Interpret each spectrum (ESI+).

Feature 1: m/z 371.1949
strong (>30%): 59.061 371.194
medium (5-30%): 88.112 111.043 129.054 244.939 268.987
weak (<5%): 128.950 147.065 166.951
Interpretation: Formula candidates: C21H27N2O4+ 0.29. Fragments with one fitting formula: 88.112 C5H14N+, 59.061 C2H7N2+. RT 7 s.

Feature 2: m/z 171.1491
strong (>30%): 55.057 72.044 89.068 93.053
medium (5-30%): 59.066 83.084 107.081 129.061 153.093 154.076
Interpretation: Fragments with one fitting formula: 72.044 C3H6NO+. RT 19 s.

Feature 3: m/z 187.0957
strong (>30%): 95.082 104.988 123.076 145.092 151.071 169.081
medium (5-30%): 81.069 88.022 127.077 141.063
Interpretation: Tentative composition C9H15O4+. RT 21 s.

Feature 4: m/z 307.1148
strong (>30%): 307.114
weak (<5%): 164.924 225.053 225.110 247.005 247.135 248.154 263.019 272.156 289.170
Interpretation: Unassigned. RT 27 s.

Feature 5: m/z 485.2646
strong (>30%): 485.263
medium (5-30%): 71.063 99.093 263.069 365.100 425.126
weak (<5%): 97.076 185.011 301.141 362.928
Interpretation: Fragments with one fitting formula: 99.093 C5H11N2+, 97.076 C5H9N2+. RT 34 s.

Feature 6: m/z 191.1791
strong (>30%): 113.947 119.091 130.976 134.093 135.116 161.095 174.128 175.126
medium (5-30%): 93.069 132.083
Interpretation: The ion is C14H23+. This scan alone may not settle the call. RT 51 s.

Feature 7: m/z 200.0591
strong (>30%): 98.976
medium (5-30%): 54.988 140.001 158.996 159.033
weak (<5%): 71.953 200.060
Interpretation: Probably not a sample metabolite as such: calcium adduct ion, CaC7H14NO3+. RT 88 s.

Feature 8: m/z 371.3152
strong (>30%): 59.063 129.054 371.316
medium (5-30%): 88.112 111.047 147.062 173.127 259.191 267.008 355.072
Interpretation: The ion is C22H43O4+. This scan alone may not settle the call. RT 133 s.

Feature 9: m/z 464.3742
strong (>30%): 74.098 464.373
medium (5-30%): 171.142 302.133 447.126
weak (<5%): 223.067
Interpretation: Tentative composition C28H50NO4+. RT 144 s.
Peaks: 74.098 C4H12N+ | 464.373 C28H50NO4+ (precursor)

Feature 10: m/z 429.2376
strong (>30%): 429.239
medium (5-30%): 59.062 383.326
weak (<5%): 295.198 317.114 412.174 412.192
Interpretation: Tentative composition C24H38KO4+. This ion alone may not settle the call. RT 147 s.

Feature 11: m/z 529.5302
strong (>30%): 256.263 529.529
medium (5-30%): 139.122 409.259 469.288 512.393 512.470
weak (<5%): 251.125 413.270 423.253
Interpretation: Formula candidates: C32H69N2O3+ 0.09. RT 200 s.

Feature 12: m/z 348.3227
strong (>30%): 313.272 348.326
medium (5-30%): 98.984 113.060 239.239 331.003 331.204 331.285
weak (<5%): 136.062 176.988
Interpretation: Not annotated. RT 203 s.

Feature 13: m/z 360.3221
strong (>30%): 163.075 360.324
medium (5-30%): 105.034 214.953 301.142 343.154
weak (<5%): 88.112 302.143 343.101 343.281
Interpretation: The ion is C22H43NNaO+. This ion alone may not settle the call. RT 206 s.

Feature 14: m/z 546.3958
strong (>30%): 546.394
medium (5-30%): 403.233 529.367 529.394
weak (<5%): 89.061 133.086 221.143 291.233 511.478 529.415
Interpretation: Tentative composition C29H56NO8+. RT 245 s.
Peaks: 291.233 C19H31O2+ | 403.233 C20H35O8+ (loss of C9H21N) | 546.394 C29H56NO8+ (precursor)

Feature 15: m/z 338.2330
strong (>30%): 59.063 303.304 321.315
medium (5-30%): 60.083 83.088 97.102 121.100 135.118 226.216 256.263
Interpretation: Fragments with one fitting formula: 135.118 C10H15+, 97.102 C7H13+. RT 257 s.

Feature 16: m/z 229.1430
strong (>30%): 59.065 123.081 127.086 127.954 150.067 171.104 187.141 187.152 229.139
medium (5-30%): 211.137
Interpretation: Tentative composition C12H21O4+. The call may need more than this one scan. RT 278 s.

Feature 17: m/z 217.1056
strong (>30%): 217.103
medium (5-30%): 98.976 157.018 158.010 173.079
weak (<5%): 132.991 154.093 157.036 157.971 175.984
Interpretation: Unknown. RT 280 s.

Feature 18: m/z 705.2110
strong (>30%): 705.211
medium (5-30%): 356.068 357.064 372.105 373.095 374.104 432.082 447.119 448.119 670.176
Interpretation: Formula candidates: C27H37N4O18+ 0.11. Precursor loses H2O + NH3 to 670.176. RT 289 s.

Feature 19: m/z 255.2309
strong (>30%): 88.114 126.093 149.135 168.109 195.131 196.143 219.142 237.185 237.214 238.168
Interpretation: No annotation. RT 303 s.

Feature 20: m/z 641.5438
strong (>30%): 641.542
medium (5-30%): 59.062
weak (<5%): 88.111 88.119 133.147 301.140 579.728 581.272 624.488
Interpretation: Tentative composition C37H73N2O6+. This ion alone may not settle the call. RT 359 s.

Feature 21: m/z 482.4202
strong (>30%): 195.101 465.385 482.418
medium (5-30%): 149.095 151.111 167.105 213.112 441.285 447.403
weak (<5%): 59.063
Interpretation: Formula candidates: C29H56NO4+ 0.69. Under C29H56NO4+: fragments: 213.112 C11H17O4+, 195.101 C11H15O3+, 151.111 C10H15O+, 149.095 C10H13O+. RT 360 s.

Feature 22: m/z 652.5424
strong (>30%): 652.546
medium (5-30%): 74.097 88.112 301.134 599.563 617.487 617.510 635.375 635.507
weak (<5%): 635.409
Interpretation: Precursor loses H2O + NH3 to 617.510. Fragments with one fitting formula: 88.112 C5H14N+, 74.097 C4H12N+. RT 382 s.

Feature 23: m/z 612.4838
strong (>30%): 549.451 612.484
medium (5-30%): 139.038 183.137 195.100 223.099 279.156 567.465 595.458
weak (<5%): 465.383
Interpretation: Formula candidates: C35H66NO7+ 0.75. If right, neutral C35H62O7, [M+NH4]+. Under C35H66NO7+: peaks explained: 595.458 C35H63O7+, 567.465 C34H63O6+, 549.451 C34H61O5+, 279.156 C16H23O4+, 195.100 C11H15O3+, 183.137 C11H19O2+, 139.038 C7H7O3+. Precursor loses NH3 to 595.458, CH3NO to 567.465. RT 397 s.

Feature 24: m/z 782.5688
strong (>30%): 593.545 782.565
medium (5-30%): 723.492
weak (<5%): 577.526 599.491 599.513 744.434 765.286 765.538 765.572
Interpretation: C42H82NNaO8P+; most likely C42H82NO8P as [M+Na]+. No structure assigned. Likely class: Glycerophospholipids. RT 400 s.
Peaks: 723.492 C39H73NaO8P+ (loss of C3H9N) | 765.538 C42H79NaO8P+ (loss of NH3) | 782.565 C42H82NNaO8P+ (precursor)

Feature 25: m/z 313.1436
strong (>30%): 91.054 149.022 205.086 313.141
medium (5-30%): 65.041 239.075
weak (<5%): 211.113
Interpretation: Likely Benzyl butyl phthalate, CCCCOC(=O)c1ccccc1C(=O)OCc1ccccc1 or a close isomer (C19H20O4, [M+H]+). Likely class: Benzene and substituted derivatives. RT 401 s.
Peaks: 91.054 C7H7+ | 149.022 C8H5O3+ (loss of C11H16O) | 205.086 C12H13O3+ (loss of C7H8O) | 313.141 C19H21O4+ (precursor)
Ranked candidates for C19H20O4 [M+H]+: Benzyl butyl phthalate, CCCCOC(=O)c1ccccc1C(=O)OCc1ccccc1 0.45 | none of these 0.55

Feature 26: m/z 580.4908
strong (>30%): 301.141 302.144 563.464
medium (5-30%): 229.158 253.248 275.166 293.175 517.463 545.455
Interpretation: The ion is C35H66NO5+. This scan alone may not settle the call. RT 404 s.

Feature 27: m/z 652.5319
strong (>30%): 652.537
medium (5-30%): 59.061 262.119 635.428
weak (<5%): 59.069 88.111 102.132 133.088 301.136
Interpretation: Fragments with one fitting formula: 88.111 C5H14N+, 59.061 C2H7N2+. RT 405 s.

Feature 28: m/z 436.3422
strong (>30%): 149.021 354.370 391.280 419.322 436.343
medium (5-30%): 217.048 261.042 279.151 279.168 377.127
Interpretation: Tentative composition C26H46NO4+. The call may need more than this one scan. RT 407 s.

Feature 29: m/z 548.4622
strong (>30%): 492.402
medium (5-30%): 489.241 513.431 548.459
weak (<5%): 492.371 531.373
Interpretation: Formula candidates: C34H62NO4+ 0.33. Precursor loses C4H8 to 492.402. RT 412 s.

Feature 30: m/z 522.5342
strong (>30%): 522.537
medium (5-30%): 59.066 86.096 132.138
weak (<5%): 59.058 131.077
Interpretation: Fragments with one fitting formula: 132.138 C7H18NO+, 86.096 C5H12N+. RT 437 s.

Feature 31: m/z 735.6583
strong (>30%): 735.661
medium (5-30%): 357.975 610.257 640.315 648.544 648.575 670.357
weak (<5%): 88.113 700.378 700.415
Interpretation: Fragments with one fitting formula: 88.113 C5H14N+. RT 444 s.

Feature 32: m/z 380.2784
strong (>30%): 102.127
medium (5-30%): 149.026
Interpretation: Tentative composition C22H38NO4+. Likely class: Benzene and substituted derivatives. RT 446 s.
Peaks: 102.127 C6H16N+

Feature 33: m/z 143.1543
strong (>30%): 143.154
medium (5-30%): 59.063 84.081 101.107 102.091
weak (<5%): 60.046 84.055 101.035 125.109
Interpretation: C8H19N2+; most likely C8H18N2 as [M+H]+. No structure assigned. Likely class: Organonitrogen compounds. RT 477 s.
Peaks: 84.081 C5H10N+ (loss of C3H9N) | 101.107 C5H13N2+ (loss of C3H6) | 143.154 C8H19N2+ (precursor)
Ranked candidates for C8H18N2 [M+H]+: N,N'-di(propan-2-yl)ethene-1,2-diamine, CC(C)NC=CNC(C)C 0.06 | N,N'-di(propan-2-yl)ethanimidamide, CC(=NC(C)C)NC(C)C 0.06 | none of these 0.88

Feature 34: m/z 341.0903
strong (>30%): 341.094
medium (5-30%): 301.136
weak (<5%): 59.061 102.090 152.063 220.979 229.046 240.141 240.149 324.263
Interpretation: Fragments with one fitting formula: 59.061 C2H7N2+. RT 479 s.

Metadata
Run type: standard
Material: lipid standards
Method: positive mode QTOF
Data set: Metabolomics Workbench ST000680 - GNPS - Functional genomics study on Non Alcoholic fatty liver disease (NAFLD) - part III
Tags: Metabolomics Workbench, ST000680, MS analysis
